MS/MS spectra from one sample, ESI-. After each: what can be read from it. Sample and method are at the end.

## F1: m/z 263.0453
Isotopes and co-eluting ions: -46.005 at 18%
115.041   100 <C5H7O3->,
80.969   50,
79.958   50,
61.990   50
-> Tentative composition C9H12ClN2O5-. This ion alone may not settle the call. Estimated probability 0.80. tR 1.8 min.

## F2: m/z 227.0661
94.029   100 <C5H4NO->,
41.998   100 <CNO->
-> Tentatively deoxyuridine, O=c1ccn(C2CC(O)C(CO)O2)c(=O)[nH]1 (C9H12N2O5, [M-H]-). This scan alone may not settle the call. Estimated probability 0.57. tR 1.9 min.
Candidates for C9H12N2O5 [M-H]-, with the chance of each: deoxyuridine, O=c1ccn(C2CC(O)C(CO)O2)c(=O)[nH]1 57% | O=c1ccn(C2COC(CO)C2O)c(=O)[nH]1 3% | none of these 40%

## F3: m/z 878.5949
878.584   3 <precursor>,
818.586   11,
745.545   11,
744.548   100,
742.532   8,
281.248   10 <C18H33O2->,
255.232   4
-> Tentatively the lipid PC 40:6 (C48H84NO8P, [M+HCOO]-). This scan alone may not settle the call. Estimated probability 0.59. tR 1.9 min.

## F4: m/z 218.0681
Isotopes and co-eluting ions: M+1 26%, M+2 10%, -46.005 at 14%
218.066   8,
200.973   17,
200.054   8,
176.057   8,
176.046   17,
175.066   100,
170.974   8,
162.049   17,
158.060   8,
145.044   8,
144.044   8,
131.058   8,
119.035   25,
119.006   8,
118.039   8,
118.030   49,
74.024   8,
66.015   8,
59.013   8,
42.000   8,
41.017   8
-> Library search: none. No confident formula. Low-mass fragments fit 74.024 C2H4NO2-, 59.013 C2H3O2-. tR 1.9 min.

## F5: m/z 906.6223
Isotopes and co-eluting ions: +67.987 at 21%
906.617   5 <precursor>,
770.567   5,
745.587   7,
745.549   9 <C45H78O6P->,
744.552   100,
480.307   4,
282.255   4,
281.250   21,
255.232   12 <C16H31O2->
-> Tentative composition C51H89NO10P-. This scan alone may not settle the call. Estimated probability 0.73. tR 1.9 min.

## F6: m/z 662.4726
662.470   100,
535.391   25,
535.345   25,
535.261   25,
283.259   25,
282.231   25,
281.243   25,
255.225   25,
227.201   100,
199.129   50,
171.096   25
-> Tentative composition C35H69NO8P-. The spectrum may be mixed. tR 1.9 min.

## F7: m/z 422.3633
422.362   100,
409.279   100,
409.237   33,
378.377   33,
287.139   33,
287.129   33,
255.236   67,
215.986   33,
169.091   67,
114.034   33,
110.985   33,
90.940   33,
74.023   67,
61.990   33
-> Tentative composition C26H48NO3-. This scan alone may not settle the call. The spectrum may be mixed. tR 2.0 min.

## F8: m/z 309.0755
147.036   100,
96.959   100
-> Tentative composition C18H13O5-. This scan alone may not settle the call. tR 2.0 min.

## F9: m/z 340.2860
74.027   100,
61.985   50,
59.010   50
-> The ion is C20H38NO3-. This scan alone may not settle the call. Some main peaks are unassigned, so the spectrum may be mixed. The spectrum may be mixed. tR 2.0 min.

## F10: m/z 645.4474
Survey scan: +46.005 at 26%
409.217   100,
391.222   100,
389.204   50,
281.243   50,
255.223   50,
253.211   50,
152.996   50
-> The ion is C35H66O8P-. tR 2.0 min.

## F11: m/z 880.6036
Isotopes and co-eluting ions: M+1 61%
880.610   91 <precursor>,
806.615   7,
806.599   19 <C47H85NO7P- (loss of C2H2O3)>,
806.571   7,
753.551   4,
753.516   4 <C46H74O6P->,
753.231   7,
745.561   7,
744.552   100,
303.235   4,
281.255   6,
255.232   4 <C16H31O2->,
121.027   69,
119.943   4
-> Tentatively the lipid PC 40:5 (C48H86NO8P, [M+HCOO]-). This scan alone may not settle the call. Estimated probability 0.69. tR 2.0 min.

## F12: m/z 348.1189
216.073   100,
122.036   33 <C5H4N3O->,
59.014   33 <C2H3O2->
-> Tentative composition C16H18N3O6-. This scan alone may not settle the call. Estimated probability 0.82. tR 2.0 min.

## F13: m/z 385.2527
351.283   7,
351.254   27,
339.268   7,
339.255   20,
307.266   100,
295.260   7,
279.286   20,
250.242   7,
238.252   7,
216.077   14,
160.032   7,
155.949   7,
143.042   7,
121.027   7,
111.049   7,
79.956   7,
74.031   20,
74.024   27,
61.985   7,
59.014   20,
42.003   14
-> The ion is C20H37N2O3S-. This scan alone may not settle the call. tR 2.1 min.

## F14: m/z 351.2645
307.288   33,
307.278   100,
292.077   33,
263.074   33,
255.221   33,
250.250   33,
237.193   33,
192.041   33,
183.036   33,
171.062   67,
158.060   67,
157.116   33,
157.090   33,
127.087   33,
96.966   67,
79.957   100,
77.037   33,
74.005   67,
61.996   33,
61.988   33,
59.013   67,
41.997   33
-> Tentative composition C20H35N2O3-. Possibly formed in the source. The spectrum may be mixed. tR 2.1 min.

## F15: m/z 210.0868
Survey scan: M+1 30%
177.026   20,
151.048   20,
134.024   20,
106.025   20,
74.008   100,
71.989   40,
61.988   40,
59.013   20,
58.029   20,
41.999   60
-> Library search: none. No confident formula. Low-mass fragments fit 59.013 C2H3O2-, 58.029 C2H4NO-. tR 2.1 min.

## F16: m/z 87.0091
42.000   50,
41.004   100 <C2HO- (loss of CH2O2)>
-> The ion is C3H3O3-. Estimated probability 1.00. tR 2.2 min.

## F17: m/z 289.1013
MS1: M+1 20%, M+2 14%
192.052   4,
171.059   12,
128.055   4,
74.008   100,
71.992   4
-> Likely formula C15H18N2O2S ([M-H]-, ion C15H17N2O2S-). tR 2.2 min.

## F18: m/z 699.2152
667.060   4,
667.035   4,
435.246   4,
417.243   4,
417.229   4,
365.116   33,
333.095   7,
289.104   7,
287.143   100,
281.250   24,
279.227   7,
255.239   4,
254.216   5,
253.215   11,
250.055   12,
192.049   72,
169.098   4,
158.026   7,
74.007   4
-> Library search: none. Tentative formulas, best first: C39H34F3N2O5S- (score 0.28, explains 91%). The spectrum may be mixed. tR 2.2 min.

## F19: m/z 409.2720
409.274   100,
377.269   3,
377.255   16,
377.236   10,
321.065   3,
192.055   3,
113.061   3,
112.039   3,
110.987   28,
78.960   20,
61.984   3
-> Tentative composition C20H42O6P-. This scan alone may not settle the call. tR 2.2 min.

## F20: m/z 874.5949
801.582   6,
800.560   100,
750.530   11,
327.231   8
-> Tentative composition C50H85NO9P-. Estimated probability 0.63. tR 2.3 min.

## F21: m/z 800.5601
800.564   100 <precursor>,
751.547   2,
750.545   8 <C43H77NO7P- (loss of C4H2)>,
726.542   10,
726.504   2,
490.321   6,
472.316   2 <C25H47NO5P->,
436.282   1,
365.106   1,
355.253   2,
329.242   1,
328.231   1,
327.228   27 <C15H36O5P->,
326.210   1,
289.102   1 <C23H13->,
287.132   2,
283.245   5,
283.226   2 <C17H31O3->,
282.250   1,
281.253   1,
253.214   1,
191.177   1
-> Likely formula C47H80NO7P ([M-H]-, ion C47H79NO7P-). Likely class: Glycerophospholipids. Estimated probability 0.76. tR 2.3 min.

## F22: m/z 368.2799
320.263   50,
258.120   50,
256.108   50,
212.129   50 <C11H18NO3->,
171.099   50,
170.110   100,
169.094   50,
150.060   50,
124.051   50,
104.035   50 <C3H6NO3->,
74.025   100 <C2H4NO2->,
74.010   100,
59.014   50 <C2H3O2->
-> Tentative composition C21H38NO4-. Likely class: Carboxylic acids and derivatives. This scan alone may not settle the call. Estimated probability 0.75. tR 2.3 min.

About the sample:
Species: Homo sapiens
Mass spectrometer: ABI Sciex 6600 TripleTOF
Preparation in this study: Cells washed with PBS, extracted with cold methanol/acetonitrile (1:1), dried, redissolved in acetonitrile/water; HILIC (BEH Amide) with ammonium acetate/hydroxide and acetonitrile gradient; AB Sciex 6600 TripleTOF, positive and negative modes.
Material: Cultured cells
Genotype: circLARP2 knockout
Strain: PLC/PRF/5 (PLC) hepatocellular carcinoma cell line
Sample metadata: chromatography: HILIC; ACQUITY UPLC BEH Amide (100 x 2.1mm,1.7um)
Title: A Mammalian Conserved Circular RNA CircLARP2 Regulates Hepatocellular Carcinoma Metastasis and Lipid Metabolism (Part 1)
